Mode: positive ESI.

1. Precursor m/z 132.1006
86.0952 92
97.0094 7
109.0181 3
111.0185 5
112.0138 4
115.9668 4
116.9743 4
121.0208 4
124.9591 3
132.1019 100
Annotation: Mass differences fit CH2O2 to 86.0952. Fragments with one fitting formula: 86.0952 C5H12N+. Possible markers: 86.0952 (leucine or isoleucine immonium). Retention time: 10.6 min.

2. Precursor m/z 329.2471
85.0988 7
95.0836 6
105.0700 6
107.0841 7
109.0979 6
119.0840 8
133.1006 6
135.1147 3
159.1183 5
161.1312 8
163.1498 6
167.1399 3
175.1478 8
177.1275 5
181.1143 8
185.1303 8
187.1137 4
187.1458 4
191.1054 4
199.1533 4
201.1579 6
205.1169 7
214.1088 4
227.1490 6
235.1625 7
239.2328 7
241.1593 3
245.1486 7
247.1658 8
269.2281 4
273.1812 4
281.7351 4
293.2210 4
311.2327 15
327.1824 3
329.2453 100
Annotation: Best ion formula, uncertain: C22H33O2+. Retention time: 10.3 min.

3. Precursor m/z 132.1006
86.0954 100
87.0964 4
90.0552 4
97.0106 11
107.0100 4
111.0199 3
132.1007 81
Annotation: Likely Leucine, CC(C)CC(N)C(=O)O or a close isomer (C6H13NO2, [M+H]+). Likely class: Carboxylic acids and derivatives. (p = 0.71). Retention time: 10.6 min.
Annotated peaks: 86.0954: C5H12N+ (loss of CH2O2); 132.1007: C6H14NO2+ precursor
Structure candidates for C6H13NO2 [M+H]+, most likely first: 0.71 Leucine, CC(C)CC(N)C(=O)O; 0.05 Isoleucine, CCC(C)C(N)C(=O)O; 0.24 none of these

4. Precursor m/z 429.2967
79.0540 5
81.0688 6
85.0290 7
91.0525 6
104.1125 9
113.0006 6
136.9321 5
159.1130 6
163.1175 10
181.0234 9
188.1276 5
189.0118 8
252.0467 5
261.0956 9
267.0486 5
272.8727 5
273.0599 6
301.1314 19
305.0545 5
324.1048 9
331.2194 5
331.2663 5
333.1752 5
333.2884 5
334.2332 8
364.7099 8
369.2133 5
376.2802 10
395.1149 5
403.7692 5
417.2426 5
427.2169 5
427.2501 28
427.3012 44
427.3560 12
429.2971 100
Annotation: Fragments with one fitting formula: 81.0688 C6H9+, 79.0540 C6H7+. Retention time: 10.5 min.

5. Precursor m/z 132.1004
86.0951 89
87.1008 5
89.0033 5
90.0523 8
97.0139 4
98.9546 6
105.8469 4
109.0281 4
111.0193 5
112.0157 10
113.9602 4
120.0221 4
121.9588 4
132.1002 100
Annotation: Mass differences fit CH2O2 to 86.0951. Fragments with one fitting formula: 86.0951 C5H12N+. Possible markers: 86.0951 (leucine or isoleucine immonium). Retention time: 10.6 min.

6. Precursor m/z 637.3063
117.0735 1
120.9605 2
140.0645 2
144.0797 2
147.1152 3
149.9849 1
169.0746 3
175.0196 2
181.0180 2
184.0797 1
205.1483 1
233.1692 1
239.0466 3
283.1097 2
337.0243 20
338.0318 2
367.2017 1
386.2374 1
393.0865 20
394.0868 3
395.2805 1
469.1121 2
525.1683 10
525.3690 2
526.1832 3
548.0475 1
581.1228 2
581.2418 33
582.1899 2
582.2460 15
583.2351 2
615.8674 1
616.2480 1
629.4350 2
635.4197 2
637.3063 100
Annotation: Mass differences fit C4H8 to 581.2418. Fragments with one fitting formula: 147.1152 C11H15+, 144.0797 C10H10N+. Retention time: 10.7 min.

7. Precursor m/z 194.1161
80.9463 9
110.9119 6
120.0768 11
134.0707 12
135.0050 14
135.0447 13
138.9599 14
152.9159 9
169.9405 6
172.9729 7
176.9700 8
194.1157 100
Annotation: Best ion formula, uncertain: C11H16NO2+. A better scan would help confirm this. Retention time: 10.6 min.

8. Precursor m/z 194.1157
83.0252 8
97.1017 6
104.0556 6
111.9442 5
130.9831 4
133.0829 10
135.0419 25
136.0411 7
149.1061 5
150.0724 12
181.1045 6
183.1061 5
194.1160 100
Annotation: Mass differences fit C3H9N to 135.0419. Fragments with one fitting formula: 149.1061 C9H13N2+. Retention time: 10.4 min.

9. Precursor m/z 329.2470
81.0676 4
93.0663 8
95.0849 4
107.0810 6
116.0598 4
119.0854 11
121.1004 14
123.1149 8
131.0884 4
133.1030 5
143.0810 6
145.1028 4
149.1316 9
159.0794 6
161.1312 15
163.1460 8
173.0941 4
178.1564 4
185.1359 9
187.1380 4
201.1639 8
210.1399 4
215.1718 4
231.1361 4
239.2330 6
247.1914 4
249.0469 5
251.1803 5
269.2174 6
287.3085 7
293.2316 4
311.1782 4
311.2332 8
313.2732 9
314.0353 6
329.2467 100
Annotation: Composition C22H33O2+; not identified further. Retention time: 10.3 min.

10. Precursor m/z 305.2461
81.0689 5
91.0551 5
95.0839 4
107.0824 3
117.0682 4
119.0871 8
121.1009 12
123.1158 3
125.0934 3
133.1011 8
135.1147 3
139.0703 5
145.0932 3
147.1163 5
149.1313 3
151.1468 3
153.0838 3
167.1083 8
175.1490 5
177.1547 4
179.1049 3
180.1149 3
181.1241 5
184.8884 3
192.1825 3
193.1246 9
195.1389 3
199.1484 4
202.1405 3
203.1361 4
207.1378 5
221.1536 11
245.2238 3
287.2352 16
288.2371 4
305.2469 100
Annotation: Composition C20H33O2+; not identified further. Retention time: 10.4 min.

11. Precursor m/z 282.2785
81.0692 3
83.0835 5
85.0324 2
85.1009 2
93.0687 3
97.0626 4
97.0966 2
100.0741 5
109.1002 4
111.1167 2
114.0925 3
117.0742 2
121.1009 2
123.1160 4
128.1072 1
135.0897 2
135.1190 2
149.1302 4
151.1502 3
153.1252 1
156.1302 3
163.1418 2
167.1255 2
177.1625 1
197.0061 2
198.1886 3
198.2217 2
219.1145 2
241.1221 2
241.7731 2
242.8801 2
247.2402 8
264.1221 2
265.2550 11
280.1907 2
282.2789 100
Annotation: Mass differences fit H2O + NH3 to 247.2402. Fragments with one fitting formula: 123.1160 C9H15+, 111.1167 C8H15+, 109.1002 C8H13+, 85.1009 C6H13+, 81.0692 C6H9+. Retention time: 10.3 min.

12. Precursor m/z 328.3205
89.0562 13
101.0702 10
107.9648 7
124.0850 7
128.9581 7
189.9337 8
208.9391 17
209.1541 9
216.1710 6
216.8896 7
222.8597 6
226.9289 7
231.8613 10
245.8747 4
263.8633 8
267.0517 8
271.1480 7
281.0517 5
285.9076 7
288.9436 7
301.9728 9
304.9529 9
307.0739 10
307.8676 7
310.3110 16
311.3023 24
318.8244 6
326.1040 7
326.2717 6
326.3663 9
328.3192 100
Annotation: Best ion formula, uncertain: C20H42NO2+. Retention time: 10.6 min.

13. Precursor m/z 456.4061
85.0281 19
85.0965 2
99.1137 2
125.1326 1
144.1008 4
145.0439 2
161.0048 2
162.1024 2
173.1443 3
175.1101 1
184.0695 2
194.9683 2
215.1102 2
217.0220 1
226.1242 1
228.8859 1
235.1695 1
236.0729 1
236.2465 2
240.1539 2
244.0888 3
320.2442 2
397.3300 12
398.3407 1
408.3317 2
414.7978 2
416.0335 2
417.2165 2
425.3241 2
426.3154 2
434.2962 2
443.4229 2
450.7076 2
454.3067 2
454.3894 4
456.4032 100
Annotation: Mass differences fit C3H9N to 397.3300. Fragments with one fitting formula: 85.0281 C4H5O2+. Retention time: 10.3 min.

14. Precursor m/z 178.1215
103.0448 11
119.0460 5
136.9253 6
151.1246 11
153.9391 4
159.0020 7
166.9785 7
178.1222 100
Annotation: Composition C11H16NO+; not identified further. A better scan would help confirm this. Retention time: 10.7 min.

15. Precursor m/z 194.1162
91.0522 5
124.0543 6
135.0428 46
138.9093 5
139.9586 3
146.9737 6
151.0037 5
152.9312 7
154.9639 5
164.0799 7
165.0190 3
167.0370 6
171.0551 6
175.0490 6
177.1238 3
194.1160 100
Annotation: Composition C11H16NO2+; not identified further. A better scan would help confirm this. Retention time: 10.4 min.

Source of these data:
Organism: Mus musculus
Mass spectrometer: maXis
Health: autism spectrum disorder model
Study: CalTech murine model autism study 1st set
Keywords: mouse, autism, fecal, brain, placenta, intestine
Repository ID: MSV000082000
